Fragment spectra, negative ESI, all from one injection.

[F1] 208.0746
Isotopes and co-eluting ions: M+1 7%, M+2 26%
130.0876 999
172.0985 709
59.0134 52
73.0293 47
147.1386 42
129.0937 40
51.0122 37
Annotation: Precursor loses HCl to 172.0985. Fragment formulas: 172.0985 C8H14NO3-, 130.0876 C6H12NO2-. Likely formula C8H16ClNO3 ([M-H]-, ion C8H15ClNO3-). Confidence 0.77. Elutes at 495 s. Energy setting: 40.
Ranked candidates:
- N-acetyl-l-leucine, CC(=O)NC(CC(C)C)C(=O)O as [M+Cl]-: 15%
- N-Acetyl-allo-isoleucine, CCC(C)C(NC(C)=O)C(=O)O as [M+Cl]-: 6%
- 2-[(3-chloro-2-hydroxypropyl)amino]-3-methylbutanoic acid, CC(C)C(NCC(O)CCl)C(=O)O as [M-H]-: 3%
- none of these: 76%

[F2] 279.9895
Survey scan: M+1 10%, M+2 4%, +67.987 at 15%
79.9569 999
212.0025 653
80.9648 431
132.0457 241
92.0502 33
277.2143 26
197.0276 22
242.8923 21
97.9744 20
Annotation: [M-H+HCOONa]- of C8H7NO4S; best candidate, uncertain: Indoxyl sulfate, O=S(=O)(O)Oc1c[nH]c2ccccc12. This ion alone may not settle the call. Confidence 0.54. Elutes at 496 s. Energy setting: 40.

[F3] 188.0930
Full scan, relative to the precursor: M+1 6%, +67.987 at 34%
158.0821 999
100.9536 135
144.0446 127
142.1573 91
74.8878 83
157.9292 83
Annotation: Precursor loses CH2O to 158.0821. Likely formula C8H15NO4 ([M-H]-, ion C8H14NO4-). Confidence 0.73. Elutes at 497 s. Energy setting: 40.

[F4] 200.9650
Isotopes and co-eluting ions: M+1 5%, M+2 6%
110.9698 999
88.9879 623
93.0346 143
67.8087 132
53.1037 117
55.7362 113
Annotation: Reads as inorganic or metal-containing ion. Confidence 0.80. Elutes at 497 s. Energy setting: 40.

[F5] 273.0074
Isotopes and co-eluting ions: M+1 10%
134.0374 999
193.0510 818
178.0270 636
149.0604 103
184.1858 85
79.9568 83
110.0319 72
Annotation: Precursor loses SO3 to 193.0510. [M-H]- of C10H10O7S; best candidate, uncertain: ferulic acid 4-sulfate, COc1cc(C=CC(=O)O)ccc1OS(=O)(=O)O. Class: Cinnamic acids and derivatives. Confidence 0.54. Elutes at 497 s. Energy setting: 40.
Ranked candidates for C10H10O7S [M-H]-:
- ferulic acid 4-sulfate, COc1cc(C=CC(=O)O)ccc1OS(=O)(=O)O: 54%
- Isoferulic acid 3-sulfate, COc1ccc(C=CC(=O)O)cc1OS(=O)(=O)O: 9%
- none of these: 37%

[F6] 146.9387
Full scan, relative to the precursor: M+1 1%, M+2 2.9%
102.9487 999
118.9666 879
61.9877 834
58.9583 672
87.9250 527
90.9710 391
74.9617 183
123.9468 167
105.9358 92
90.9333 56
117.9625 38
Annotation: Reads as inorganic or metal-containing ion. Confidence 0.80. Elutes at 498 s. Energy setting: 40.

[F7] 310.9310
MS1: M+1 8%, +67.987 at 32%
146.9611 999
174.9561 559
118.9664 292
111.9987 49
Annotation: Reads as inorganic or metal-containing ion. This scan alone may not settle the call. Confidence 0.78. Elutes at 498 s. Energy setting: 40.

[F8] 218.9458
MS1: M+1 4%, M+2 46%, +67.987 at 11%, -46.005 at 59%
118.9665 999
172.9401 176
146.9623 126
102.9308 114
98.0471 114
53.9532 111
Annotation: Reads as inorganic or metal-containing ion. Confidence 0.80. Elutes at 498 s. Energy setting: 40.

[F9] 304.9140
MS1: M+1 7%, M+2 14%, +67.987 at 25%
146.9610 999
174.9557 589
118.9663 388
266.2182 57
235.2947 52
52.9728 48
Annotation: Reads as inorganic or metal-containing ion. Confidence 0.80. Elutes at 499 s. Energy setting: 40.

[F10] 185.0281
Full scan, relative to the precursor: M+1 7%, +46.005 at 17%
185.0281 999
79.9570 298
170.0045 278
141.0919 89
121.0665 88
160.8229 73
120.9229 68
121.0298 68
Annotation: Fragment formulas: 121.0665 C8H9O-, 121.0298 C7H5O2-. Likely formula C8H10O3S ([M-H]-, ion C8H9O3S-). Class: Benzene and substituted derivatives. Confidence 0.85. Elutes at 500 s. Energy setting: 40.
Ranked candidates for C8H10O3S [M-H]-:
- 2-ethylbenzenesulfonic acid, CCc1ccccc1S(=O)(=O)O: 38%
- 4-ethylphenylsulfonic acid, CCc1ccc(S(=O)(=O)O)cc1: 13%
- none of these: 49%

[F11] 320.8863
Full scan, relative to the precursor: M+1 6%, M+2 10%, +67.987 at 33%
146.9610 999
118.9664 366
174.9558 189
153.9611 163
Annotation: Reads as inorganic or metal-containing ion. This scan alone may not settle the call. Confidence 0.78. Elutes at 501 s. Energy setting: 40.

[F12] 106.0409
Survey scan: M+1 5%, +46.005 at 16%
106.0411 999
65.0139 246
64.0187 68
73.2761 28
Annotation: Likely formula C5H5N3 ([M-H]-, ion C5H4N3-). This scan alone may not settle the call. Confidence 0.92. Elutes at 502 s. Energy setting: 40.

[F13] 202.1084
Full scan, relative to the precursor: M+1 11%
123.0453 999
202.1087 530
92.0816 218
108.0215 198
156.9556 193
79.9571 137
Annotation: Ion formula probably C9H16NO4-. Confidence 0.89. Elutes at 502 s. Energy setting: 40.

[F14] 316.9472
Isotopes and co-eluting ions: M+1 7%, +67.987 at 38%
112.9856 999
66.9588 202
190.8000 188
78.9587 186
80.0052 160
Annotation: Reads as inorganic or metal-containing ion. Confidence 0.65. Elutes at 502 s. Energy setting: 40.

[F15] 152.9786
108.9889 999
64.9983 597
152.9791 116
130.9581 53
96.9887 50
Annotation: Reads as inorganic or metal-containing ion. Confidence 0.80. Elutes at 503 s. Energy setting: 40.

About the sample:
Source: Canis lupus familiaris
Mass spectrometer: Thermo Q Exactive Orbitrap
Preparation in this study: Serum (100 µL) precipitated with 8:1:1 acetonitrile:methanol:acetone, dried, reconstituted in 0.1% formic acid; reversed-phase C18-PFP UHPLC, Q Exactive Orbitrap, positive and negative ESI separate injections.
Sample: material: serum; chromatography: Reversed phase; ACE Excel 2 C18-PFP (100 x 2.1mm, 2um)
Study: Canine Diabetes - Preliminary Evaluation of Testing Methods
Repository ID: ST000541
